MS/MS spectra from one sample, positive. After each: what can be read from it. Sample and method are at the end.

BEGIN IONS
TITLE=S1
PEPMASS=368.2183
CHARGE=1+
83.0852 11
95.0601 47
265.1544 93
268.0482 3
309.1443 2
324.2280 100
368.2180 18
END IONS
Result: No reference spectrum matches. Formula candidates: C18H30N3O5+, score 0.90. If right, neutral C18H29N3O5, [M+H]+. Under C18H30N3O5+: peaks explained: 324.2280 C17H30N3O3+, 265.1544 C14H21N2O3+, 95.0601 C5H7N2+, 83.0852 C6H11+. Losses from the precursor: CO2 to 324.2280. RT = 98 s

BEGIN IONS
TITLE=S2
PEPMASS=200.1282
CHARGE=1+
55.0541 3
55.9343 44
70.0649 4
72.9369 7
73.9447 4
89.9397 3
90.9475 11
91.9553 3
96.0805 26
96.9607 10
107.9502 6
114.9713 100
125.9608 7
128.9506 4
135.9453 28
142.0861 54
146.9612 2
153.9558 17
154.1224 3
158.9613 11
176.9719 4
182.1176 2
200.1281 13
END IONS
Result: Tentative composition C10H18NO3+. The call may need more than this one scan. Some main peaks are unassigned, so the spectrum may be mixed. RT = 98 s

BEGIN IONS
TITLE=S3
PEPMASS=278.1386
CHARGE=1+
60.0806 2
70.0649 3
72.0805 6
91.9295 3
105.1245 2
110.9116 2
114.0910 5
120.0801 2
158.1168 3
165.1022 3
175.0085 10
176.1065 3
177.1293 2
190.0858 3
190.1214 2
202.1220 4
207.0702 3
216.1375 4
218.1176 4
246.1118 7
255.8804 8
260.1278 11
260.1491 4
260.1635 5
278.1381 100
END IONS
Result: Tentative composition C15H20NO4+. Confidence 0.80. RT = 99 s.
Fragment ions: 60.0806 = C3H10N+ | 70.0649 = C4H8N+ | 72.0805 = C4H10N+ | 114.0910 = C6H12NO+ loss of C9H8O3 | 120.0801 = C8H10N+ loss of C7H10O4 | 158.1168 = C8H16NO2+ loss of C7H4O2 | 176.1065 = C11H14NO+ loss of C4H6O3 | 190.0858 = C11H12NO2+ loss of C4H8O2 | 190.1214 = C12H16NO+ loss of C3H4O3 | 202.1220 = C13H16NO+ loss of C2H4O3 | 216.1375 = C14H18NO+ loss of CH2O3 | 218.1176 = C13H16NO2+ loss of C2H4O2 | 246.1118 = C14H16NO3+ loss of CH4O | 260.1278 = C15H18NO3+ loss of H2O | 278.1381 = C15H20NO4+ precursor

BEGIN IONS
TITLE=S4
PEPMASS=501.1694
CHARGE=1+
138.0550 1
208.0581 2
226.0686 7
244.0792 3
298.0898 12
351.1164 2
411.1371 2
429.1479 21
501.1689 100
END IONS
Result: [M+Na]+ of C19H30N2O12, probably (NAG)(anNAM)-None, CC(=O)NC1C(OC2C3COC(O3)C(NC(C)=O)C2OC(C)C(=O)O)OC(CO)C(O)C1O. Confidence 0.77. RT = 101 s.
Fragment ions: 138.0550 = C7H8NO2+ | 208.0581 = C8H11NNaO4+ | 226.0686 = C8H13NNaO5+ | 244.0792 = C8H15NNaO6+ | 298.0898 = C11H17NNaO7+ | 351.1164 = C14H20N2NaO7+ loss of C5H10O5 | 411.1371 = C16H24N2NaO9+ loss of C3H6O3 | 429.1479 = C16H26N2NaO10+ loss of C3H4O2 | 501.1689 = C19H30N2NaO12+ precursor
Structure candidates for C19H30N2O12 [M+Na]+, most likely first: (NAG)(anNAM)-None, CC(=O)NC1C(OC2C3COC(O3)C(NC(C)=O)C2OC(C)C(=O)O)OC(CO)C(O)C1O, p=0.77 | other, p=0.23

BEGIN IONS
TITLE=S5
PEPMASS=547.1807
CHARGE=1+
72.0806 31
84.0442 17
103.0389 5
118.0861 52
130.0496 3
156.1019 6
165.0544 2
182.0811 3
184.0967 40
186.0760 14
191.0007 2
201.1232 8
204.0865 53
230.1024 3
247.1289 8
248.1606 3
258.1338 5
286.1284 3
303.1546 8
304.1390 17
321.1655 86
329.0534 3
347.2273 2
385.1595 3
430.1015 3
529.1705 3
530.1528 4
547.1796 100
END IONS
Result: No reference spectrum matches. Formula candidates: C19H35N2O14S+, score 0.31. Small ions: 156.1019 C8H14NO2+, 118.0861 C5H12NO2+, 103.0389 C4H7O3+, 84.0442 C4H6NO+, 72.0806 C4H10N+. Possible markers: 84.0442 (glutamate or glutamine fragment). RT = 102 s

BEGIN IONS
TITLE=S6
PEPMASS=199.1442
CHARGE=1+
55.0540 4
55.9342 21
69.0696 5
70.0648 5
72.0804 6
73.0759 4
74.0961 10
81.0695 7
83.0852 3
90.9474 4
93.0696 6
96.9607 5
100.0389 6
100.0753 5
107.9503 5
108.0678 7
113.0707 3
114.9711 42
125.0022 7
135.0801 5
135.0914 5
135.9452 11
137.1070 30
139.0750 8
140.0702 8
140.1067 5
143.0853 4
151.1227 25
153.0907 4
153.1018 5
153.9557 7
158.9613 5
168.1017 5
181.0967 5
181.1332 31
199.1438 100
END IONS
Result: Tentative composition C10H19N2O2+. Confidence 0.65. RT = 102 s.
Fragment ions: 55.0540 = C4H7+ loss of C6H12N2O2 | 69.0696 = C5H9+ loss of C5H10N2O2 | 70.0648 = C4H8N+ loss of C6H11NO2 | 72.0804 = C4H10N+ loss of C6H9NO2 | 73.0759 = C3H9N2+ loss of C7H10O2 | 74.0961 = C4H12N+ loss of C6H7NO2 | 81.0695 = C6H9+ loss of C4H10N2O2 | 83.0852 = C6H11+ loss of C4H8N2O2 | 93.0696 = C7H9+ loss of C3H10N2O2 | 100.0389 = C4H6NO2+ loss of C6H13N | 100.0753 = C5H10NO+ loss of C5H9NO | 108.0678 = C6H8N2+• | 113.0707 = C5H9N2O+ loss of C5H10O | 135.0801 = C9H11O+ loss of CH8N2O | 135.0914 = C8H11N2+ loss of C2H8O2 | 137.1070 = C8H13N2+ loss of C2H6O2 | 139.0750 = C8H11O2+ loss of C2H8N2 | 140.0702 = C7H10NO2+ loss of C3H9N | 140.1067 = C8H14NO+ loss of C2H5NO | 151.1227 = C9H15N2+ loss of CH4O2 | 153.0907 = C9H13O2+ loss of CH6N2 | 153.1018 = C8H13N2O+ loss of C2H6O | 168.1017 = C9H14NO2+ loss of CH5N | 181.1332 = C10H17N2O+ loss of H2O | 199.1438 = C10H19N2O2+ precursor

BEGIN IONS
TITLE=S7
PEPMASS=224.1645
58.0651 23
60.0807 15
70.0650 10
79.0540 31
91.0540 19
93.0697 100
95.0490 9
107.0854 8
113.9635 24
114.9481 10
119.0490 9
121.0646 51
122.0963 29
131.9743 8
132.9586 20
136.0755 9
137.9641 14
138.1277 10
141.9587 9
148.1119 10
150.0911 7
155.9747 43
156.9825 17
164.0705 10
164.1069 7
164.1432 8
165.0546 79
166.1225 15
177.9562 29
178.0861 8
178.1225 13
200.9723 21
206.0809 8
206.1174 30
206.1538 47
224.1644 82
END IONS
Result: Tentative composition C13H22NO2+. The call may need more than this one scan. Confidence 0.84. RT = 103 s.
Fragment ions: 58.0651 = C3H8N+ loss of C10H14O2 | 60.0807 = C3H10N+ loss of C10H12O2 | 70.0650 = C4H8N+ loss of C9H14O2 | 79.0540 = C6H7+ loss of C7H15NO2 | 91.0540 = C7H7+ loss of C6H15NO2 | 93.0697 = C7H9+ loss of C6H13NO2 | 95.0490 = C6H7O+ loss of C7H15NO | 107.0854 = C8H11+ loss of C5H11NO2 | 119.0490 = C8H7O+ loss of C5H15NO | 121.0646 = C8H9O+ loss of C5H13NO | 122.0963 = C8H12N+ loss of C5H10O2 | 136.0755 = C8H10NO+ loss of C5H12O | 138.1277 = C9H16N+ loss of C4H6O2 | 148.1119 = C10H14N+ loss of C3H8O2 | 150.0911 = C9H12NO+ loss of C4H10O | 164.1069 = C10H14NO+ loss of C3H8O | 164.1432 = C11H18N+ loss of C2H4O2 | 166.1225 = C10H16NO+ loss of C3H6O | 178.1225 = C11H16NO+ loss of C2H6O | 206.1538 = C13H20NO+ loss of H2O | 224.1644 = C13H22NO2+ precursor

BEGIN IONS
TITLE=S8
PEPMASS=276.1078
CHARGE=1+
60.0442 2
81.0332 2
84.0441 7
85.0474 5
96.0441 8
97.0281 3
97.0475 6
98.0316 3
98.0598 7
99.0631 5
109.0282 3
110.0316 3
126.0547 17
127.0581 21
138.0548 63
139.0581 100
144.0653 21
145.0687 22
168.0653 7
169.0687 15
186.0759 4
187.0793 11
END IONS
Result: Ion formula C11H18NO7+; adduct and structure open. Some main peaks are unassigned, so the spectrum may be mixed. RT = 104 s

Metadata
Instrument: Orbitrap Fusion Lumos
Preparation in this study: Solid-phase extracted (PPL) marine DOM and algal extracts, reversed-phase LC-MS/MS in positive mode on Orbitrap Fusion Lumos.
Material: algal extract
Method: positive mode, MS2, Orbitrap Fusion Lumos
Study: DOM LCMS-Interlab Study 2021 Lab5, version 2
